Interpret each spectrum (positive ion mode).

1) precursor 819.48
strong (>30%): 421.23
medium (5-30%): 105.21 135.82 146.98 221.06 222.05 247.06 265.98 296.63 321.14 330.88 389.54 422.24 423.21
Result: Likely Tri(butoxyethyl)phosphate, CCCCOCCOP(=O)(OCCOCCCC)OCCOCCCC or a close isomer (C18H39O7P, [2M+Na]+). This ion alone may not settle the call. Estimated probability 0.71. Retention 421 s.

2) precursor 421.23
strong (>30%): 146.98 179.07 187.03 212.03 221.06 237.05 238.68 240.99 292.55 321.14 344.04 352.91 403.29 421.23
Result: Tentative composition C18H39NaO7P+. This scan alone may not settle the call. Retention 422 s.

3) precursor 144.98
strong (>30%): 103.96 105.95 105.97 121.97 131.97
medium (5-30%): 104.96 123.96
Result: Tentative composition C2H7ClO3P+. This spectrum alone may not be enough to confirm it. Retention 452 s.

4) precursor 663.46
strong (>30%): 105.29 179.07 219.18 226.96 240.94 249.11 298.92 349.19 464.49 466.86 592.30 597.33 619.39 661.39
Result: Tentative composition C42H64O4P+. This spectrum alone may not be enough to confirm it. Retention 459 s.

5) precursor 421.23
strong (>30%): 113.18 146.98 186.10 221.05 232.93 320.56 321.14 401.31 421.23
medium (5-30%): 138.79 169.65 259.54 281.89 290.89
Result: Tentative composition C18H39NaO7P+. This scan alone may not settle the call. Retention 421 s.

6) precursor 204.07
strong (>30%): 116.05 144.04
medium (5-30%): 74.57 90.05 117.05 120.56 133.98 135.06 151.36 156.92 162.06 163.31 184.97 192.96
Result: Tentative composition C11H10NO3+. This spectrum alone may not be enough to confirm it. Retention 325 s.

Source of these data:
Organism listed for the study: Actinomyces
Instrument: maXis
Study: ICBG Stuffs Upload
Accession: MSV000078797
